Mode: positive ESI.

{"SpectrumId": "S1", "ParentMz": 417.2426, "mzs": [417.2432, 399.2350, 288.2056, 271.1784, 254.1506, 243.1371, 225.1272, 197.1283, 176.1273, 175.1190, 173.1278, 167.0816, 158.0942, 156.1157, 155.1253, 138.0934, 130.0979, 116.0720, 114.1076, 112.0921, 102.0591, 86.1008], "intensities": [91, 10, 12, 45, 10, 10, 13, 35, 9, 100, 31, 10, 48, 41, 14, 16, 15, 15, 13, 12, 10, 51], "annotation": ["C17H33N6O6+ (precursor)", "C17H31N6O5+ loss of H2O", "", "", "C12H20N3O3+", "", "", "C10H17N2O2+", "C8H18NO3+", "C6H15N4O2+", "C8H17N2O2+", "C8H11N2O2+", "", "", "", "", "C5H12N3O+", "", "", "", "", ""]}
Interpretation: Likely formula C17H32N6O6 ([M+H]+, ion C17H33N6O6+). Class: Polypeptides. RT 143 s.

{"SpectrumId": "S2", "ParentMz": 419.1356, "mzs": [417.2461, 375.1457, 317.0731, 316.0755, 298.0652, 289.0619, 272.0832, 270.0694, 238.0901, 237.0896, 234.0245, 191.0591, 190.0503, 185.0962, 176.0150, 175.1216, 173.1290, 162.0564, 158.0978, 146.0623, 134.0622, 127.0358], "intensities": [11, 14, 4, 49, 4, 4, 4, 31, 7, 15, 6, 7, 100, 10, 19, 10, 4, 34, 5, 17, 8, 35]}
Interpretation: Formula candidates: C19H23N4O5S+ (score 0.48, explains 81%). RT 147 s.

{"SpectrumId": "S3", "ParentMz": 584.2026, "mzs": [566.1999, 454.1391, 437.1541, 436.1274, 379.1134, 327.0984, 326.1009, 325.0995, 293.0995, 288.0640, 268.0807, 254.0579, 231.0433, 199.0711, 184.0985, 181.0470, 177.0345, 155.0830, 149.0765, 147.0610, 131.0490, 118.0347], "intensities": [10, 14, 11, 8, 9, 7, 13, 100, 10, 7, 7, 9, 41, 6, 6, 19, 35, 7, 24, 45, 8, 6], "annotation": ["", "C18H24N5O7S+", "", "", "", "", "", "", "", "", "C12H14NO6+", "", "", "C8H11N2O4+", "", "C5H13N2OS2+", "", "", "", "", "C9H7O+", ""]}
Interpretation: Tentative composition C21H38N5O10S2+. RT 162 s.

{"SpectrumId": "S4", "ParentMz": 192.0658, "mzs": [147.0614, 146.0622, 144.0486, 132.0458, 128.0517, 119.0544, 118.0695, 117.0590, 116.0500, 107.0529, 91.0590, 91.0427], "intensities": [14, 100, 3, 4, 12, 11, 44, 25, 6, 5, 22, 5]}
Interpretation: Composition C10H10NO3+; not identified further. Much of the strong signal is not assigned to this ion. RT 167 s.

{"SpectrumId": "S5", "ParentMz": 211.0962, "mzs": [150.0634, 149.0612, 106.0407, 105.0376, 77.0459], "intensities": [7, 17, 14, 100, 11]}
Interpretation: Composition C11H15O4+; not identified further. A better scan would help confirm this. Much of the strong signal is not assigned to this ion. RT 241 s.

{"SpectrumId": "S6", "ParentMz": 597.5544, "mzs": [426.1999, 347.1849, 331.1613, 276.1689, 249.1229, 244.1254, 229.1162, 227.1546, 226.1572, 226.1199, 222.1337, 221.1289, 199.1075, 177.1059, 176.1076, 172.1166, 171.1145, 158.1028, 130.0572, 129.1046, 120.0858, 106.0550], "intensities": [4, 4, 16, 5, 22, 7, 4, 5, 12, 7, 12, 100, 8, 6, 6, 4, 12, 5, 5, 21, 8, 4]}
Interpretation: Formula candidates: C36H73N2O4+ (score 0.19, explains 48%). RT 243 s.

{"SpectrumId": "S7", "ParentMz": 533.3219, "mzs": [480.2724, 463.2677, 462.2658, 355.2619, 338.2546, 337.2510, 319.2381, 309.2603, 255.1760, 213.1621, 213.1225, 208.0636, 199.1489, 185.1340, 177.1317, 173.1336, 163.1135, 161.1355, 159.1196, 147.1181, 126.0260, 105.0750], "intensities": [34, 14, 68, 22, 16, 84, 23, 9, 13, 12, 9, 19, 17, 11, 9, 16, 9, 18, 12, 12, 100, 11], "annotation": ["", "", "C26H40NO4S+ loss of H9NO3", "C24H35O2+", "", "", "C19H31N2O2+", "C20H37S+", "", "", "C10H17N2O3+", "C7H14NO4S+", "C15H19+", "", "C9H21OS+", "", "", "C9H21S+", "C9H19S+", "", "", ""]}
Interpretation: Composition C26H49N2O7S+; not identified further. Class: Steroids and steroid derivatives. RT 255 s.

{"SpectrumId": "S8", "ParentMz": 311.0788, "mzs": [311.0813, 245.1002, 218.0247, 174.0679, 173.0603, 172.0785, 157.0809, 157.0526, 156.0790, 156.0158, 155.0682, 154.0636, 141.0555, 127.0526, 113.0758, 110.0665, 109.0521, 108.0484, 99.0590, 93.0598, 92.0545, 84.0367], "intensities": [5, 9, 8, 6, 24, 6, 7, 4, 100, 14, 5, 20, 12, 4, 4, 11, 4, 49, 7, 4, 20, 5], "annotation": ["C12H15N4O4S+ (precursor)", "", "", "", "", "", "", "", "", "C5H4N2O4+•", "", "", "C7H9O3+", "", "", "", "", "C3H10NOS+", "", "", "", ""]}
Interpretation: [M+H]+ of C12H14N4O4S, probably Sulfadimethoxine, COc1cc(NS(=O)(=O)c2ccc(N)cc2)nc(OC)n1. Class: Benzene and substituted derivatives. RT 256 s.
Possible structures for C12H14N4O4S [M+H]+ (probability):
Sulfadimethoxine, COc1cc(NS(=O)(=O)c2ccc(N)cc2)nc(OC)n1: 78%
Sulfadoxine, COc1ncnc(NS(=O)(=O)c2ccc(N)cc2)c1OC: 8%
sulphamoprine, COc1cc(OC)nc(NS(=O)(=O)c2ccc(N)cc2)n1: 7%
something else: 7%

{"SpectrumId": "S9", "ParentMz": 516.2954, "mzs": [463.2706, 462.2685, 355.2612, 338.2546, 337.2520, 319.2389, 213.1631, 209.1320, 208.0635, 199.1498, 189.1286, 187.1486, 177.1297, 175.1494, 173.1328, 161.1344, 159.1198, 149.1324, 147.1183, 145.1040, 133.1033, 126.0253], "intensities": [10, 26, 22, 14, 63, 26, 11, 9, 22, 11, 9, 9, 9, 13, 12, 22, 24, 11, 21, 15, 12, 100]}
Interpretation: Composition C26H46NO7S+; not identified further. RT 259 s.

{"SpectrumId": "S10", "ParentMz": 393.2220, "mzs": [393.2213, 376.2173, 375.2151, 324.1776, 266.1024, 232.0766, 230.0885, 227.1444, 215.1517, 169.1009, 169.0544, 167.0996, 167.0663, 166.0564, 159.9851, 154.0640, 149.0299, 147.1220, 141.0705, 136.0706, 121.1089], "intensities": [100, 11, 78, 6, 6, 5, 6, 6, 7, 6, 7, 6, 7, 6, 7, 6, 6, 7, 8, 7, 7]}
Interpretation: Mass differences fit H2O to 375.2151. Small ions: 169.1009 C13H13+, 141.0705 C11H9+. RT 263 s.

{"SpectrumId": "S11", "ParentMz": 393.2216, "mzs": [393.2238, 391.1694, 376.2262, 375.2140, 281.1089, 234.1469, 191.0974, 173.1354, 171.1024, 169.1046, 166.0874, 152.0713, 151.0708, 146.0964, 132.0706, 130.0649, 129.0696, 124.0792, 120.0561, 114.0399, 111.0964, 101.0657], "intensities": [100, 7, 8, 60, 3, 5, 5, 4, 3, 3, 12, 13, 6, 9, 4, 3, 4, 4, 3, 3, 3, 4], "annotation": ["C20H34NaO6+ (precursor)", "", "", "C20H32NaO5+ loss of H2O", "", "", "", "", "C9H15O3+", "", "", "", "", "", "", "", "C10H9+", "", "", "", "", ""]}
Interpretation: [M+Na]+ of C20H34O6; best candidate, uncertain: 6-keto-PGF1a, CCCCCC(O)C=CC1C(O)CC(O)C1CC(=O)CCCCC(=O)O. A better scan would help confirm this. RT 266 s.
Possible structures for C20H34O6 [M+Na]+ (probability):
6-keto-PGF1a, CCCCCC(O)C=CC1C(O)CC(O)C1CC(=O)CCCCC(=O)O: 54%
CCCCCC=CCC(O)C=CC(O)C1CC(O)C(CCCC(=O)O)O1: 3%
something else: 43%

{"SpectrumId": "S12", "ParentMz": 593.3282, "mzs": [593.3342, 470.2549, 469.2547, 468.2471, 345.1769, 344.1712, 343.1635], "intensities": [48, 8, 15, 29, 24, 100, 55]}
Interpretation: Composition C33H45N4O6+; not identified further. A better scan would help confirm this. RT 267 s.

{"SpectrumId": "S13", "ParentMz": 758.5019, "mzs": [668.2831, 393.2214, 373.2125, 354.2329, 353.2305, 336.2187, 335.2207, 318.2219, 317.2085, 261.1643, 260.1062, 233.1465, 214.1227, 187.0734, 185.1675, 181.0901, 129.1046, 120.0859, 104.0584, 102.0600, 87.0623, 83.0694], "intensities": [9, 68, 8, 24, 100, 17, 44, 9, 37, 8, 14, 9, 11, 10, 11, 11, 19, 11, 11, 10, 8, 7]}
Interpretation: Not annotated. RT 267 s.

{"SpectrumId": "S14", "ParentMz": 593.3282, "mzs": [593.3262, 591.3173, 554.2479, 470.2568, 469.2484, 468.2483, 466.2424, 345.1735, 344.1700, 343.1628, 120.0799], "intensities": [15, 5, 3, 13, 8, 12, 3, 28, 100, 86, 4], "annotation": ["", "", "", "C30H34N2O3+•", "C30H33N2O3+", "C26H34N3O5+", "", "", "C14H24N4O6+•", "C14H23N4O6+", ""]}
Interpretation: Likely formula C33H44N4O6 ([M+H]+, ion C33H45N4O6+). Class: Tetrapyrroles and derivatives. RT 272 s.
Possible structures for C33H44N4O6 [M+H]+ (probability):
CCC1=C(C)C(=O)NC1CC1=NC(=Cc2[nH]c(CC3NC(=O)C(CC)C3C)c(C)c2CCC(=O)O)C(CCC(=O)O)=C1C (in silico): 12%
CCC=C(C)C(Cc1[nH]c(C=C2N=C(CC3NC(=O)C(C)=C3CC)C(C)=C2CCC(=O)O)c(CCC(=O)O)c1C)NC=O: 4%
something else: 84%

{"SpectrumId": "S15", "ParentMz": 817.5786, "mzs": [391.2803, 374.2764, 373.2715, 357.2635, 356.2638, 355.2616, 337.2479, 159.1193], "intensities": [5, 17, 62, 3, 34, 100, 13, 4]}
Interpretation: Composition C48H81O10+; not identified further. A better scan would help confirm this. RT 300 s.

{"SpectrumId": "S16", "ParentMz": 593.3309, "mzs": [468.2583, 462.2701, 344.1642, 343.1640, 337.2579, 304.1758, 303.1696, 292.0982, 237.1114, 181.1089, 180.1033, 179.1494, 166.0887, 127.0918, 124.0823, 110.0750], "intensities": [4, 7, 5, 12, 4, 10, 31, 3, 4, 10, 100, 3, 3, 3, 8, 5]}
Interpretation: Tentative composition C33H45N4O6+. A better scan would help confirm this. RT 335 s.

{"SpectrumId": "S17", "ParentMz": 595.3450, "mzs": [464.2697, 463.2738, 462.2649, 397.3020, 361.9299, 345.1873, 338.2557, 337.2466, 319.2483, 304.1758, 303.1644, 297.0996, 227.1759, 211.1495, 208.0581, 190.0534, 184.0778, 181.1078, 180.1027, 140.0703, 135.0110, 126.0207], "intensities": [9, 8, 14, 6, 8, 6, 7, 14, 7, 9, 10, 6, 7, 8, 12, 11, 11, 12, 100, 6, 7, 15], "annotation": ["C31H34N3O+", "C32H35N2O+", "C29H36NO4+", "", "", "", "", "", "", "C14H26NO6+", "", "", "C12H23N2O2+", "", "C8H8N4O3+•", "", "", "", "C10H14NO2+", "C7H10NO2+", "", ""]}
Interpretation: Tentative composition C33H47N4O6+. Class: Tetrapyrroles and derivatives. RT 348 s.

{"SpectrumId": "S18", "ParentMz": 393.2825, "mzs": [377.2612, 377.2196, 376.2578, 358.2447, 304.1805, 303.1837, 302.1871, 294.1888, 293.1844, 292.2017, 276.1755, 275.1779, 219.1134, 218.1277, 209.1318, 208.1454], "intensities": [22, 3, 100, 4, 3, 8, 39, 7, 21, 28, 4, 13, 10, 14, 22, 7], "annotation": ["", "", "C21H34N3O3+ loss of NH3", "", "", "", "C19H26O3+•", "", "", "C16H26N3O2+", "", "", "C12H15N2O2+", "C12H16N3O+", "C16H17+", "C11H18N3O+"]}
Interpretation: [M+NH4]+ of C21H33N3O3; best candidate, uncertain: CC(C)(C)C(=O)Nc1cc(NC(=O)C(C)(C)C)cc(NC(=O)C(C)(C)C)c1. Class: Benzene and substituted derivatives. RT 348 s.
Possible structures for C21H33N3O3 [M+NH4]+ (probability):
CC(C)(C)C(=O)Nc1cc(NC(=O)C(C)(C)C)cc(NC(=O)C(C)(C)C)c1: 64%
N-[3,5-bis(2-methylbutanoylamino)phenyl]-2-methylbutanamide, CCC(C)C(=O)Nc1cc(NC(=O)C(C)CC)cc(NC(=O)C(C)CC)c1: 5%
something else: 31%

{"SpectrumId": "S19", "ParentMz": 540.3626, "mzs": [540.3636, 446.2627, 424.4736, 339.2902, 295.2262, 258.1017, 251.0419, 247.2427, 227.1071, 185.0826, 184.0742, 184.0371, 181.0839, 109.1054, 105.1156, 104.1121], "intensities": [4, 3, 3, 13, 4, 7, 4, 3, 3, 6, 100, 4, 4, 4, 3, 16], "annotation": ["C26H55NO8P+ (precursor)", "", "", "C21H39O3+", "", "", "", "", "", "", "C5H15NO4P+", "", "", "", "", ""]}
Interpretation: Tentative composition C26H55NO8P+. RT 350 s.

{"SpectrumId": "S20", "ParentMz": 490.2867, "mzs": [490.2868, 432.2113, 431.2171, 286.2448, 285.2416, 229.2185, 211.2048, 185.0795, 184.0736, 147.9857, 146.9843, 125.0030, 123.1171, 111.1207, 109.1057, 104.1110, 95.0906, 86.1040], "intensities": [10, 6, 32, 22, 100, 7, 7, 4, 81, 5, 98, 9, 4, 4, 8, 21, 3, 4], "annotation": ["C22H46NNaO7P+ (precursor)", "C18H36NNaO7P+ loss of C4H10", "C19H37NaO7P+ loss of C3H9N", "", "C17H33O3+", "", "C14H27O+", "", "", "", "C4H4O4P+", "", "", "", "", "", "", ""]}
Interpretation: A weak lead: LPC 14:0, C22H46NO7P, [M+Na]+. RT 354 s.

{"SpectrumId": "S21", "ParentMz": 490.2866, "mzs": [431.2175, 286.2438, 285.2414, 229.2164, 211.2070, 184.0744, 164.9969, 146.9837, 137.1361, 125.0007, 107.0933, 104.1108, 95.0886, 86.1019], "intensities": [14, 17, 65, 6, 8, 100, 4, 81, 4, 10, 3, 20, 7, 11], "annotation": ["C19H37NaO7P+ loss of C3H9N", "", "C17H33O3+", "C14H29O2+", "", "", "", "C4H4O4P+", "", "", "", "", "", ""]}
Interpretation: Composition C22H46NNaO7P+; not identified further. A better scan would help confirm this. RT 355 s.

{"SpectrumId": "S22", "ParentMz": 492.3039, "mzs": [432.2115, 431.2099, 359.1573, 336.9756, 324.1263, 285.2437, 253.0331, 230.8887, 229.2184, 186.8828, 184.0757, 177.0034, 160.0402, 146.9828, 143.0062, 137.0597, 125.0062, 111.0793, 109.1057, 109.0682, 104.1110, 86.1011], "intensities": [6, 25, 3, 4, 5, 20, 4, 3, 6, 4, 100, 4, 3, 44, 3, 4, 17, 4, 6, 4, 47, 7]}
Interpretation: Composition C24H47NO7P+; not identified further. A better scan would help confirm this. RT 358 s.

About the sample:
Sample origin: Mus musculus
Mass spectrometer: maXis 4G
Material: colon
Extract: methanol-water (7:3)
Treatment: taurocholic acid gavage
Title: Bile acids gavage experiment
MassIVE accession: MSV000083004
